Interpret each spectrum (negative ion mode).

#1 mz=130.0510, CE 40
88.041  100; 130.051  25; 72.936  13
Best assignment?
Ion formula C5H8NO3-; adduct and structure open. A better scan would help confirm this. The spectrum may be mixed. RT = 126 s.
Annotated peaks: 130.051 = C5H8NO3- precursor | 88.041 = C3H6NO2-

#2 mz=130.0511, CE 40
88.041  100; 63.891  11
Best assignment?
Ion formula C5H8NO3-; adduct and structure open. Likely class: Carboxylic acids and derivatives. A better scan would help confirm this. The spectrum may be mixed. RT = 137 s.
Annotated peaks: 88.041 = C3H6NO2-

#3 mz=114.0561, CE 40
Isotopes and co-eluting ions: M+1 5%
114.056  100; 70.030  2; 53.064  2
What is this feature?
Ion formula C5H8NO2-; adduct and structure open. A better scan would help confirm this. RT = 145 s.
Annotated peaks: 114.056 = C5H8NO2- precursor | 70.030 = C3H4NO-

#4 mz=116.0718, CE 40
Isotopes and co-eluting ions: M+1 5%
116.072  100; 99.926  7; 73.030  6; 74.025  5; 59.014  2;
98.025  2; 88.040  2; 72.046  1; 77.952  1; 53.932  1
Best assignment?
Ion formula C5H10NO2-; adduct and structure open. RT = 172 s.
Annotated peaks: 116.072 = C5H10NO2- precursor | 88.040 = C3H6NO2- | 74.025 = C2H4NO2- | 73.030 = C3H5O2- | 72.046 = C3H6NO- | 59.014 = C2H3O2-

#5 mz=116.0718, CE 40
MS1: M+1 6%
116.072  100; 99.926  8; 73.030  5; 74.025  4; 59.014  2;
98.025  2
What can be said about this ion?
Ion formula C5H10NO2-; adduct and structure open. RT = 183 s.
Annotated peaks: 116.072 = C5H10NO2- precursor | 74.025 = C2H4NO2- | 73.030 = C3H5O2- | 59.014 = C2H3O2-

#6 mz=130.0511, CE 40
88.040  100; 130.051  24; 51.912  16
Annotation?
Ion formula C5H8NO3-; adduct and structure open. Likely class: Carboxylic acids and derivatives. A better scan would help confirm this. The spectrum may be mixed. RT = 191 s.
Annotated peaks: 130.051 = C5H8NO3- precursor | 88.040 = C3H6NO2-

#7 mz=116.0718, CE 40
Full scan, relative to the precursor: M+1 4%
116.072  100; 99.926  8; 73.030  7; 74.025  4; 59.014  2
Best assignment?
Ion formula C5H10NO2-; adduct and structure open. RT = 194 s.
Annotated peaks: 116.072 = C5H10NO2- precursor | 74.025 = C2H4NO2- | 73.030 = C3H5O2- | 59.014 = C2H3O2-

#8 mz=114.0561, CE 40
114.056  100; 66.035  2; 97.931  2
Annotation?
Ion C5H8NO2-, likely [M-H]- of C5H9NO2; structure open. A better scan would help confirm this. RT = 210 s.
Annotated peaks: 114.056 = C5H8NO2- precursor | 66.035 = C4H4N-
Candidates for C5H9NO2 [M-H]-, with the chance of each: N-Allylglycine, C=CCNCC(=O)O (0.06) | 2-methylprop-2-enylcarbamic acid, C=C(C)CNC(=O)O (0.05) | none of these (0.89)

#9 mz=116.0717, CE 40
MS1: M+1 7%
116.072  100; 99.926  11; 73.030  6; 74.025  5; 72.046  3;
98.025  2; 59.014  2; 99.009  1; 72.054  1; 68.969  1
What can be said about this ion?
Ion formula C5H10NO2-; adduct and structure open. RT = 216 s.
Annotated peaks: 116.072 = C5H10NO2- precursor | 74.025 = C2H4NO2- | 73.030 = C3H5O2- | 72.046 = C3H6NO- | 59.014 = C2H3O2-

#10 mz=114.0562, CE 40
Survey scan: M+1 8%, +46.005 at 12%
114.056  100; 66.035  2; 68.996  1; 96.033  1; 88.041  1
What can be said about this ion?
Ion formula C5H8NO2-; adduct and structure open. A better scan would help confirm this. RT = 221 s

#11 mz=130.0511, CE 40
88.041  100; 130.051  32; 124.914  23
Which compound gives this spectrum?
Ion formula C5H8NO3-; adduct and structure open. A better scan would help confirm this. The spectrum may be mixed. RT = 224 s.
Annotated peaks: 130.051 = C5H8NO3- precursor | 88.041 = C3H6NO2-

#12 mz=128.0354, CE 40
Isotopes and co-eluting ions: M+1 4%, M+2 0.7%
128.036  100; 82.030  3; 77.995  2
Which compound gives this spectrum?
Ion formula C5H6NO3-; adduct and structure open. A better scan would help confirm this. RT = 252 s.
Annotated peaks: 128.036 = C5H6NO3- precursor | 82.030 = C4H4NO-

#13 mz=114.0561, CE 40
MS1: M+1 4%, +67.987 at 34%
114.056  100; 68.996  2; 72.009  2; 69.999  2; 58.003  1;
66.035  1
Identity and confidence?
Ion formula C5H8NO2-; adduct and structure open. A better scan would help confirm this. RT = 256 s

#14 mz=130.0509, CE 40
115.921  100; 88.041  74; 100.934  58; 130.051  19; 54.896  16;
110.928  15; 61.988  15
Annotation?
Ion formula probably C5H8NO3-. The spectrum may be mixed. RT = 259 s

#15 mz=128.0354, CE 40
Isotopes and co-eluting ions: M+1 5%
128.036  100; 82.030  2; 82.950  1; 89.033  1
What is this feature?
Ion formula probably C5H6NO3-. RT = 264 s

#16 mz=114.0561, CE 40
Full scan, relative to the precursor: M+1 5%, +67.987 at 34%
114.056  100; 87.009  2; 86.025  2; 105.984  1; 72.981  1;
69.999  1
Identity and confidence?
Ion formula C5H8NO2-; adduct and structure open. A better scan would help confirm this. RT = 268 s

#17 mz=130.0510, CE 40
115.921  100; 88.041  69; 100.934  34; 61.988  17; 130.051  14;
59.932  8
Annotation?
Ion formula probably C5H8NO3-. The spectrum may be mixed. RT = 271 s

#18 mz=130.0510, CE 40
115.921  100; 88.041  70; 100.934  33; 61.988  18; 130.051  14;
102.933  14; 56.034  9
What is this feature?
Ion formula probably C5H8NO3-. The spectrum may be mixed. RT = 282 s

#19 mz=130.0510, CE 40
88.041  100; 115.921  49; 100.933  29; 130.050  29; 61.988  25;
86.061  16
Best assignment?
Ion formula probably C5H8NO3-. The spectrum may be mixed. RT = 294 s.
Annotated peaks: 130.050 = C5H8NO3- precursor | 88.041 = C3H6NO2- | 86.061 = C4H8NO-

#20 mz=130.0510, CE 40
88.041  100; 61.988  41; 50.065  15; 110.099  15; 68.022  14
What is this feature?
Ion formula probably C5H8NO3-. The spectrum may be mixed. RT = 306 s.
Annotated peaks: 88.041 = C3H6NO2-

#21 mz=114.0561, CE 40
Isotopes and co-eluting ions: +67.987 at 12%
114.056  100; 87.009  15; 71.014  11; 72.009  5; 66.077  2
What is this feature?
Ion formula probably C5H8NO2-. RT = 315 s

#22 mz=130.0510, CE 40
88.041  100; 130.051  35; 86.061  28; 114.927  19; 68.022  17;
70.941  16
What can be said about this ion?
Ion formula probably C5H8NO3-. The spectrum may be mixed. RT = 329 s.
Annotated peaks: 130.051 = C5H8NO3- precursor | 88.041 = C3H6NO2- | 86.061 = C4H8NO-

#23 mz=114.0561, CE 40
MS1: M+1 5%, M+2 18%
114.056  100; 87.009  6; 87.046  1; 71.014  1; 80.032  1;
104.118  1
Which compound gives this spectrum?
Ion formula C5H8NO2-; adduct and structure open. A better scan would help confirm this. RT = 338 s

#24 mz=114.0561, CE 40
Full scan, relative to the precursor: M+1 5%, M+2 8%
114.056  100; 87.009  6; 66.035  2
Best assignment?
Ion formula probably C5H8NO2-. RT = 349 s

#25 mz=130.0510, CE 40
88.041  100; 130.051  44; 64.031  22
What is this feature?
Ion formula C5H8NO3-; adduct and structure open. A better scan would help confirm this. The spectrum may be mixed. RT = 352 s.
Annotated peaks: 130.051 = C5H8NO3- precursor | 88.041 = C3H6NO2-

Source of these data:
Species: Mus musculus
MS platform: Thermo Q Exactive Orbitrap
Study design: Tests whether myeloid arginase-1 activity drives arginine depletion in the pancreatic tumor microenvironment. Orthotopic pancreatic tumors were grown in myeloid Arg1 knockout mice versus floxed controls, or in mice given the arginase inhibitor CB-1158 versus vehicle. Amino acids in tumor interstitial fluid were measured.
Material: tumor interstitial fluid (pancreatic ductal adenocarcinoma)
Time: 2 hours after treatment
Treatment: vehicle (saline, oral gavage)
This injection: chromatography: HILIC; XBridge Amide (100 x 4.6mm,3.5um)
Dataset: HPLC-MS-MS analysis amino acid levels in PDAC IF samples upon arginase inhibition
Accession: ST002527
